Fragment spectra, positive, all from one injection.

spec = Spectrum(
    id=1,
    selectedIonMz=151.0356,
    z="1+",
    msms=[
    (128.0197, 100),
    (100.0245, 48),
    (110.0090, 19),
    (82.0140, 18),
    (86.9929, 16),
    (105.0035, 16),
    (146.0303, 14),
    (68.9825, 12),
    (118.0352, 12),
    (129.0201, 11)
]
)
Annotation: Probably not a sample metabolite as such: magnesium adduct ion, MgC5H7N2O2+. Confidence 0.79. Eluted at 0.2 min.

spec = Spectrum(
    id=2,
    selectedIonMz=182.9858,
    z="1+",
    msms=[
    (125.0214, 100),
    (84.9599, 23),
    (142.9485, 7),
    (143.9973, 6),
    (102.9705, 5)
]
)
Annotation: Likely inorganic or metal-containing ion. A better scan would help confirm this. Confidence 0.78. Eluted at 0.2 min.

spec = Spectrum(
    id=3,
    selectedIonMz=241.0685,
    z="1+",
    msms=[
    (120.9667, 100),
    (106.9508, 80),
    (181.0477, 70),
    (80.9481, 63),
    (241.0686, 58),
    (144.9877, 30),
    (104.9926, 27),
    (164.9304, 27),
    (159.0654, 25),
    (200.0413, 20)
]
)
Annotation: Ion formula probably C9H14NaO6+. Some main peaks are unassigned, so the spectrum may be mixed. Eluted at 0.2 min.

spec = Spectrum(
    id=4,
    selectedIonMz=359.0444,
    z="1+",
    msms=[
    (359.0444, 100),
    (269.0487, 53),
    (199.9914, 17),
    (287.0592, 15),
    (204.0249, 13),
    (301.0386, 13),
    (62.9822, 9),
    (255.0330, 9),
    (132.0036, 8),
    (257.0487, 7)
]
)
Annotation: Ranked ion formulas (unconfirmed): C15H11N4O5S+ (91% of fragment height). Eluted at 0.3 min.

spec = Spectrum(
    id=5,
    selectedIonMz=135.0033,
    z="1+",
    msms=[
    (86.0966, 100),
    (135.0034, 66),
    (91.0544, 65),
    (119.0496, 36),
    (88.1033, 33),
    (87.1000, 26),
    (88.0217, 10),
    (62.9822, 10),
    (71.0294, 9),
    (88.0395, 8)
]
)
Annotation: Unknown. Eluted at 0.4 min.

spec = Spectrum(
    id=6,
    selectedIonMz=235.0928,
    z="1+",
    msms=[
    (102.0552, 100, "C4H8NO2+"),
    (160.0607, 34, "C6H10NO4+ (loss of C2H5NO2)"),
    (132.0661, 29, "C5H10NO3+"),
    (235.0928, 24, "C8H15N2O6+ (precursor)"),
    (56.0500, 23, "C3H6N+"),
    (189.0876, 20, "C7H13N2O4+ (loss of CH2O2)"),
    (217.0822, 13, "C8H13N2O5+ (loss of H2O)"),
    (132.9877, 10, "C2HN2O5+"),
    (103.0585, 4)
]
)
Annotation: [M+H]+ of C8H14N2O6; best candidate, uncertain: Ethylenediaminetriacetic acid, O=C(O)CNCCN(CC(=O)O)CC(=O)O. Confidence 0.56. Eluted at 0.4 min.
Candidates for C8H14N2O6 [M+H]+, with the chance of each: Ethylenediaminetriacetic acid, O=C(O)CNCCN(CC(=O)O)CC(=O)O: 0.56; other: 0.44

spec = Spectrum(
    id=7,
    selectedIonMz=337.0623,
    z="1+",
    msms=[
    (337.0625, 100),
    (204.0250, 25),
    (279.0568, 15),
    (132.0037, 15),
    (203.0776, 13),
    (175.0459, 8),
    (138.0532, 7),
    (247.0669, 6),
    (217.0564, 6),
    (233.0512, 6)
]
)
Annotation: Ranked ion formulas (unconfirmed): C9H13N4O10+ (94% of fragment height). Eluted at 0.5 min.

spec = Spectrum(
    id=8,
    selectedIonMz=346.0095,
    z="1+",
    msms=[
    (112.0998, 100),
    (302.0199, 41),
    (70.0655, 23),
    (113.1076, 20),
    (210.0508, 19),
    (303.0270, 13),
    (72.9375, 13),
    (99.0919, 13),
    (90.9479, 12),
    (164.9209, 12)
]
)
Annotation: Probably not a sample metabolite as such: iron adduct ion, FeC10H14N2O8+. Confidence 0.61. Eluted at 0.5 min.

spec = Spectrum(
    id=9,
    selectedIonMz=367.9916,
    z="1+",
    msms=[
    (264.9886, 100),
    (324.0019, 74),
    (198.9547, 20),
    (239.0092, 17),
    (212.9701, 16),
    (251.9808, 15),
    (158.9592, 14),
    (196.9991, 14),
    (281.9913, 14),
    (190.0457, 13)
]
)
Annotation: Probably not a sample metabolite as such: iron adduct ion, FeC9H14NO11+. Confidence 0.80. Eluted at 0.5 min.

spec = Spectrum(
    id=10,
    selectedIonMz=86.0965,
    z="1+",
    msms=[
    (86.0966, 100, "C5H12N+ (precursor)"),
    (69.0703, 45, "C5H9+ (loss of NH3)"),
    (70.0655, 19, "C4H8N+ (loss of CH4)"),
    (58.0657, 13, "C3H8N+ (loss of C2H4)"),
    (57.0579, 10),
    (53.0028, 8),
    (56.0500, 7, "C3H6N+ (loss of C2H6)"),
    (56.9653, 6),
    (71.0733, 6),
    (69.0339, 6)
]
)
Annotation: [M+H]+ of C5H11N; best candidate, uncertain: Piperidine, C1CCNCC1. Confidence 0.66. Eluted at 0.5 min.
Candidates for C5H11N [M+H]+, with the chance of each: Piperidine, C1CCNCC1: 0.66; pentan-2-imine, CCCC(C)=N: 0.09; other: 0.25

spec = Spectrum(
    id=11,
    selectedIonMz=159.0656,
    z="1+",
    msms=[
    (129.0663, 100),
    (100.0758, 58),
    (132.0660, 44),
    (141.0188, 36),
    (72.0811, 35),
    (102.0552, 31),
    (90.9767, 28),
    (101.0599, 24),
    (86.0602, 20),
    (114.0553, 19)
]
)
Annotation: Fragments with one fitting formula: 129.0663 C5H9N2O2+, 114.0553 C5H8NO2+, 102.0552 C4H8NO2+, 86.0602 C4H8NO+. Eluted at 0.6 min.

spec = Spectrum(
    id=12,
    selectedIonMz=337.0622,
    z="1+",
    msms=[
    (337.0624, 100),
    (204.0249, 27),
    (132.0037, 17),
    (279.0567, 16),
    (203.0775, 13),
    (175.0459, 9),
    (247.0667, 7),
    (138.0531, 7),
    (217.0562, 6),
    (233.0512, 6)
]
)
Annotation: Ranked ion formulas (unconfirmed): C9H13N4O10+ (90% of fragment height). Eluted at 0.6 min.

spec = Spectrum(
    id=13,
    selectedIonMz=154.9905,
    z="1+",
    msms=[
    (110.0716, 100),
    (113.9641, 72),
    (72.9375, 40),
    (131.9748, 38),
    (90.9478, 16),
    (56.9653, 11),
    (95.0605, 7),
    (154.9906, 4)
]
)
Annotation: Likely inorganic or metal-containing ion. Confidence 0.80. Eluted at 0.6 min.

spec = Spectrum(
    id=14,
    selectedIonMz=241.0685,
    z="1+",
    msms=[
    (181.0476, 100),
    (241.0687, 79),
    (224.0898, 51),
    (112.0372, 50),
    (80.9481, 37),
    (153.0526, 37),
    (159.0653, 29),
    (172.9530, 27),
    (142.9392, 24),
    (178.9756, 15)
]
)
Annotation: Likely formula C9H14O6 ([M+Na]+, ion C9H14NaO6+). Eluted at 0.7 min.

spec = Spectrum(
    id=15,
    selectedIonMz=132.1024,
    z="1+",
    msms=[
    (86.0966, 100, "C5H12N+ (loss of CH2O2)"),
    (90.0551, 26, "C3H8NO2+ (loss of C3H6)"),
    (87.0999, 6),
    (69.0703, 5, "C5H9+ (loss of CH5NO2)")
]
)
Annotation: [M+H]+ of C6H13NO2; a weak lead is Leucine, CC(C)CC(N)C(=O)O or something close to it. Class: Carboxylic acids and derivatives. Confidence 0.54. Eluted at 0.7 min.
Candidates for C6H13NO2 [M+H]+, with the chance of each: Leucine, CC(C)CC(N)C(=O)O: 0.54; Isoleucine, CCC(C)C(N)C(=O)O: 0.06; other: 0.40

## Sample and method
Species: Mus musculus
Acquired on: Q Exactive
Preparation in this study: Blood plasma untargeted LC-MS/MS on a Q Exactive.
Sample metadata: time: 10 weeks; material: blood plasma
Data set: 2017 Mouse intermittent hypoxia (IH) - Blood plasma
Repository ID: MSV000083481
